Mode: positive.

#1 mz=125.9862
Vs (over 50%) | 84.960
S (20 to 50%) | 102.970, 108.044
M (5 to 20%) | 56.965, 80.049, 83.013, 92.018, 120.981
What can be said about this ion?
Probably not a sample metabolite as such: calcium adduct ion, CaC3H4NO2+. Observed at 6.7 min.

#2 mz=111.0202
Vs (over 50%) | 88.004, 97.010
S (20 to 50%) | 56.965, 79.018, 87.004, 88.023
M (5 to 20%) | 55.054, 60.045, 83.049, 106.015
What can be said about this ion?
Unassigned. Observed at 6.7 min.

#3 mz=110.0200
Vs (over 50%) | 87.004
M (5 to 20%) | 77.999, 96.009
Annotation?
Probably not a sample metabolite as such: magnesium adduct ion, MgC2H4N3O+. Observed at 6.7 min.

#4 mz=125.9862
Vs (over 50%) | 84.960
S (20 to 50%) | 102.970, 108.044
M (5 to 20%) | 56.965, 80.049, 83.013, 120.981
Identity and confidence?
Probably not a sample metabolite as such: calcium adduct ion, CaC3H4NO2+. Observed at 6.7 min.

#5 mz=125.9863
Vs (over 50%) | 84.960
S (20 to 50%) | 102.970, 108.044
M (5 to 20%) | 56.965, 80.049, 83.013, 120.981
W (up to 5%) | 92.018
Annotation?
Probably not a sample metabolite as such: calcium adduct ion, CaC3H4NO2+. Observed at 6.8 min.

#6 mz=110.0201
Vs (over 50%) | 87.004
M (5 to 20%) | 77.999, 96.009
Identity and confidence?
Probably not a sample metabolite as such: magnesium adduct ion, MgC2H4N3O+. Observed at 6.8 min.

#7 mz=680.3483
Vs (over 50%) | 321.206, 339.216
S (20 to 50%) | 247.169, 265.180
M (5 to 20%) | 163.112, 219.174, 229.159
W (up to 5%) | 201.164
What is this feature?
Tentatively CCC=CCC1C(=O)C=CC1CCCCCC(=O)OCC(O)COC1OC(COC2OC(CO)C(O)C(O)C2O)C(O)C(O)C1O or a related isomer (C31H50O15, [M+NH4]+). Likely class: Fatty Acyls. Observed at 6.8 min.
Structure candidates for C31H50O15 [M+NH4]+, most likely first: CCC=CCC1C(=O)C=CC1CCCCCC(=O)OCC(O)COC1OC(COC2OC(CO)C(O)C(O)C2O)C(O)C(O)C1O 38% | not listed 62%
Peaks: 339.216 = C19H31O5+ | 321.206 = C19H29O4+ | 265.180 = C16H25O3+ | 247.169 = C16H23O2+ | 229.159 = C16H21O+ | 219.174 = C15H23O+ | 201.164 = C15H21+ | 163.112 = C11H15O+

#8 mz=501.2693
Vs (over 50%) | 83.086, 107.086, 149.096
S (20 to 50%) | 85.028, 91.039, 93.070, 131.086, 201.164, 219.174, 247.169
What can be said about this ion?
Best ion formula, uncertain: C25H41O10+. Observed at 6.8 min.
Peaks: 247.169 = C16H23O2+ | 219.174 = C15H23O+ | 201.164 = C15H21+ | 149.096 = C10H13O+ | 131.086 = C10H11+ | 107.086 = C8H11+ | 93.070 = C7H9+ | 91.039 = C3H7O3+ | 85.028 = C4H5O2+ | 83.086 = C6H11+

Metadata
Organism or sample type: Arabidopsis thaliana
Mass spectrometer: Q Exactive
Genotype: tt4-2 mutant expressing kava CHS
Dataset: Expression of kava SPS1, SPS2, and CHS in Arabidopsis thaliana
Repository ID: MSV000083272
